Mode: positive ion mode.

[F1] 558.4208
59.050   100 (C3H7O+)
117.091   31 (C6H13O2+)
89.060   8 (C4H9O2+)
57.034   7 (C3H5O+)
175.133   7 (C9H19O3+)
133.086   3
362.782   3
57.071   3
364.782   3
115.076   3
369.176   3
371.172   2
246.130   2
81.070   2
99.081   2
491.272   2
337.709   2
114.041   2
Interpretation: [M+NH4]+ of C27H56O10; best candidate, uncertain: PPG (9), CC(O)COC(C)COC(C)COC(C)COC(C)COC(C)COC(C)COC(C)COC(C)CO. Likely class: Organooxygen compounds. Retention 2049 s.
Possible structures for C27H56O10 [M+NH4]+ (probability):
0.58 PPG (9), CC(O)COC(C)COC(C)COC(C)COC(C)COC(C)COC(C)COC(C)COC(C)CO
0.42 none of these

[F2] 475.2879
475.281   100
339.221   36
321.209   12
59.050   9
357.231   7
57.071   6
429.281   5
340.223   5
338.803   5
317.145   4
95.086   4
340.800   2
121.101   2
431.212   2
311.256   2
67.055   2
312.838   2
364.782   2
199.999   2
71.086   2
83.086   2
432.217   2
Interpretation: By mass alone: 121.101 C9H13+, 95.086 C7H11+, 83.086 C6H11+, 71.086 C5H11+, 67.055 C5H7+, 57.071 C4H9+. Retention 2051 s.

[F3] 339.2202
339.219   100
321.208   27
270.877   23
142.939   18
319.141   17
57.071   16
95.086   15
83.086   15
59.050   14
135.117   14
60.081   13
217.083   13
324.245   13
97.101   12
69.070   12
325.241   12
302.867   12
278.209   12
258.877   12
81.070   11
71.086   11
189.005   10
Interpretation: By mass alone: 97.101 C7H13+, 95.086 C7H11+, 83.086 C6H11+, 81.070 C6H9+, 71.086 C5H11+, 69.070 C5H9+, 60.081 C3H10N+, 59.050 C3H7O+. Retention 2045 s.

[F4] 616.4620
59.050   100 (C3H7O+)
117.091   30 (C6H13O2+)
348.177   20
89.060   20 (C4H9O2+)
349.173   19
347.171   18
57.034   7 (C3H5O+)
90.977   6
57.071   6 (C4H9+)
69.070   6 (C5H9+)
133.086   6 (C6H13O3+)
95.086   5 (C7H11+)
115.076   5 (C6H11O2+)
331.160   5 (C12H27O10+)
83.086   5 (C6H11+)
366.188   4
71.086   4 (C5H11+)
346.158   4
345.178   4
160.132   4
175.132   4
365.781   4
Interpretation: [M+NH4]+ of C30H62O11; best candidate, uncertain: PPG (10), CC(O)COC(C)COC(C)COC(C)COC(C)COC(C)COC(C)COC(C)COC(C)COC(C)CO. Likely class: Organooxygen compounds. Retention 2049 s.
Possible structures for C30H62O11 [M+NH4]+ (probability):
0.65 PPG (10), CC(O)COC(C)COC(C)COC(C)COC(C)COC(C)COC(C)COC(C)COC(C)COC(C)CO
0.03 CC(O)COC(C)COC(C)COC(C)COC(C)COCC(C)OCC(C)OCC(C)OCC(C)OCC(C)O
0.32 none of these

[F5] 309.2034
309.203   100 (C16H30NaO4+ precursor)
59.050   64 (C3H7O+)
117.091   11 (C6H13O2+)
221.151   8 (C12H22NaO2+)
294.836   6
57.034   6 (C3H5O+)
111.042   5 (C4H8NaO2+)
181.086   4
69.070   4 (C5H9+)
111.117   3 (C8H15+)
83.086   3
95.086   3
280.849   1
232.835   1
149.059   1
81.070   1
107.049   1
57.071   1
260.875   1
158.962   1
67.055   1
135.117   1
Interpretation: [M+Na]+ of C16H30O4; best candidate, uncertain: 2,2,4-Trimethyl-1,3-pentadienol diisobutyrate, CC(C)C(=O)OCC(C)(C)C(OC(=O)C(C)C)C(C)C. Retention 2052 s.
Possible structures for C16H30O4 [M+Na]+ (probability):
0.52 2,2,4-Trimethyl-1,3-pentadienol diisobutyrate, CC(C)C(=O)OCC(C)(C)C(OC(=O)C(C)C)C(C)C
0.48 none of these

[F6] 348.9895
272.982   100
347.156   81
348.990   78 (C9H18Cl3NaO4P+ precursor)
69.071   61 (C5H9+)
97.102   60 (C7H13+)
83.086   58 (C6H11+)
95.086   51 (C7H11+)
81.070   40 (C6H9+)
139.015   36
109.101   35 (C8H13+)
279.232   32
57.071   31 (C4H9+)
346.160   24
111.117   24 (C8H15+)
123.117   24 (C9H15+)
245.226   20
263.238   19
121.101   17 (C9H13+)
161.132   17
345.142   17
133.101   16
119.086   16 (C9H11+)
Interpretation: Likely formula C9H18Cl3O4P ([M+Na]+, ion C9H18Cl3NaO4P+). Retention 2049 s.
Possible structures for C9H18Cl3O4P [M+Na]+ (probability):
0.10 Tris(1-chloro-2-propyl)phosphate, CC(CCl)OP(=O)(OC(C)CCl)OC(C)CCl
0.03 Tris(3-chloropropyl) phosphate, O=P(OCCCCl)(OCCCCl)OCCCCl
0.87 none of these

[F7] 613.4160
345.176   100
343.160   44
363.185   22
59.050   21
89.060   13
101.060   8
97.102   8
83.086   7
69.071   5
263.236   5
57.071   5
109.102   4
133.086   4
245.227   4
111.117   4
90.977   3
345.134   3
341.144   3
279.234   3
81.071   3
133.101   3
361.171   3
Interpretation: By mass alone: 101.060 C5H9O2+, 97.102 C7H13+, 89.060 C4H9O2+, 83.086 C6H11+, 69.071 C5H9+. Retention 2050 s.

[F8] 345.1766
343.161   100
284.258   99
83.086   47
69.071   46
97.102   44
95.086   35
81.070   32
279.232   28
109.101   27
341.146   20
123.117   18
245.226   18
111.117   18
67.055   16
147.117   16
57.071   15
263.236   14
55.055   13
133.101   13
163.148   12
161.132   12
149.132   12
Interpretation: By mass alone: 161.132 C12H17+, 149.132 C11H17+, 133.101 C10H13+, 123.117 C9H15+, 111.117 C8H15+, 109.101 C8H13+, 97.102 C7H13+, 95.086 C7H11+, 83.086 C6H11+, 81.070 C6H9+, 69.071 C5H9+, 67.055 C5H7+, 55.055 C4H7+. Retention 2045 s.

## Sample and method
Organism: Bathymodiolus brooksi
Acquired on: Q Exactive
Preparation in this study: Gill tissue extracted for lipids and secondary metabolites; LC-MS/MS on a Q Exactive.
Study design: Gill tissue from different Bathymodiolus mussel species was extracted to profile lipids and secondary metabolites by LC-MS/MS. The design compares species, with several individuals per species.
This injection: material: gill tissue
Study: Bathymodiolus comp
